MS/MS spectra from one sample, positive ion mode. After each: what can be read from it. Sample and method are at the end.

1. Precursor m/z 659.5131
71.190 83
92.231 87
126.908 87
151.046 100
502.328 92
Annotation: Best ion formula, uncertain: C33H72NO11+. The selected precursor is its M+1 isotope peak. Observed at 575 s. Collision energy 30.

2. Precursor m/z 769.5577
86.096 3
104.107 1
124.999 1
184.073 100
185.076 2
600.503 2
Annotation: Tentatively CCCCCC=CCC=CCC=CCCCCC(=O)OC(COC(=O)CCCCCCCCCC=CCCCCCC)COP(=O)(O)OCCN(C)C or a related isomer (C43H78NO8P, [M+H]+). Likely class: Glycerophospholipids. The selected precursor is its M+1 isotope peak. Confidence 0.52. Observed at 597 s. Collision energy 30.

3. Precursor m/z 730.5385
184.073 100 C5H15NO4P+
368.086 11
561.488 23
Annotation: C40H77NO8P+; most likely C40H76NO8P as [M+H]+. No structure assigned. Likely class: Glycerophospholipids. Confidence 0.75. Observed at 590 s. Collision energy 30.

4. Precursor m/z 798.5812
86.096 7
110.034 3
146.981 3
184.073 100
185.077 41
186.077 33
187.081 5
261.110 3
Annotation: Tentatively the lipid PC 36:5 (C44H78NO8P, [M+NH4]+). The selected precursor is its M+1 isotope peak. Confidence 0.69. Observed at 582 s. Collision energy 30.

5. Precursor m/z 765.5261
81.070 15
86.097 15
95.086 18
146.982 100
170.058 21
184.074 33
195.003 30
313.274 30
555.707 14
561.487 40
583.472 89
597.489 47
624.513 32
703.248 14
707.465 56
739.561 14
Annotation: Ion formula C43H75NO8P+; adduct and structure open. The selected precursor is its M+1 isotope peak. Observed at 587 s. Collision energy 30.

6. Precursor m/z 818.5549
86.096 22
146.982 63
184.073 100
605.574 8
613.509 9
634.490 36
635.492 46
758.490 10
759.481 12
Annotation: Neutral losses: C3H9N to 759.481. Low-mass fragments fit 86.096 C5H12N+. Observed at 601 s. Collision energy 30.

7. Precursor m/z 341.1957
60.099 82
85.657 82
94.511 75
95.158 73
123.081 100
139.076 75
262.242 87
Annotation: Best ion formula, uncertain: C18H29O6+. Some main peaks are unassigned, so the spectrum may be mixed. Observed at 592 s. Collision energy 30.

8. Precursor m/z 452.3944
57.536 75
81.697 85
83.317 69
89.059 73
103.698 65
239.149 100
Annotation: Ion formula C24H54NO6+; adduct and structure open. This scan alone may not settle the call. Some main peaks are unassigned, so the spectrum may be mixed. The spectrum may be mixed. Observed at 598 s. Collision energy 30.

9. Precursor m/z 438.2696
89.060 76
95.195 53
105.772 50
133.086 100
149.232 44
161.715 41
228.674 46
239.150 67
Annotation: Best ion formula, uncertain: C20H40NO9+. The call may need more than this one scan. The spectrum may be mixed. Observed at 596 s. Collision energy 30.

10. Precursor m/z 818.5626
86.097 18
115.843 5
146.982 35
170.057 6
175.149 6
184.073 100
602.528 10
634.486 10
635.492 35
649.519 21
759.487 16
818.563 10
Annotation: Neutral losses: C3H9N to 759.487. Low-mass fragments fit 86.097 C5H12N+. Observed at 581 s. Collision energy 30.

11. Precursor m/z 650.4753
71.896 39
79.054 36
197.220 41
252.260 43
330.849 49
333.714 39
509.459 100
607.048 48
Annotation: Best ion formula, uncertain: C34H69NO8P+. Some main peaks are unassigned, so the spectrum may be mixed. Observed at 601 s. Collision energy 30.

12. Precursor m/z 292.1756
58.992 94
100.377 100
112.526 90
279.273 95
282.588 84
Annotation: Best ion formula, uncertain: C13H26NO6+. This ion alone may not settle the call. Some main peaks are unassigned, so the spectrum may be mixed. Observed at 615 s. Collision energy 30.

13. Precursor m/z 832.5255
95.086 2
125.000 2
146.982 23
147.985 2
184.073 100
355.863 1
625.521 1
626.522 3
627.527 3
647.503 3
648.507 11
649.506 13 C38H75KO3P+
772.490 2
773.495 6
Annotation: Best ion formula, uncertain: C45H80KNO8P+. The spectrum may be mixed. Observed at 621 s. Collision energy 30.

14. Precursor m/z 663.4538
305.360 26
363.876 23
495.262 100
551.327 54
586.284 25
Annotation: Best ion formula, uncertain: C42H64O4P+. Observed at 574 s. Collision energy 30.

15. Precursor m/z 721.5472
86.096 3
184.073 100 C5H15NO4P+
185.076 36
186.078 23
360.880 3
447.678 3
Annotation: Best ion formula, uncertain: C38H78N2O8P+. This ion alone may not settle the call. Confidence 0.81. Observed at 590 s. Collision energy 30.

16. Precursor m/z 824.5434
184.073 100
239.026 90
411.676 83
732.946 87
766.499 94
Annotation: Best ion formula, uncertain: C45H79NO10P+. Observed at 610 s. Collision energy 30.

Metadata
Organism or sample type: Caenorhabditis elegans
MS platform: Thermo Orbitrap ID-X Tribrid
Study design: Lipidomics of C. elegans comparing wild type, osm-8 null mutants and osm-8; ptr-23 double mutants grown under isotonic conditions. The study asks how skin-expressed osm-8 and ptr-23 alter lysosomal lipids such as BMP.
Sample metadata: material: whole worms (day 1 adults); time: day 1 adult; medium: NGM plates with OP50, 51 mM NaCl; genotype: wild type; method: positive mode lipidomics, C18
Data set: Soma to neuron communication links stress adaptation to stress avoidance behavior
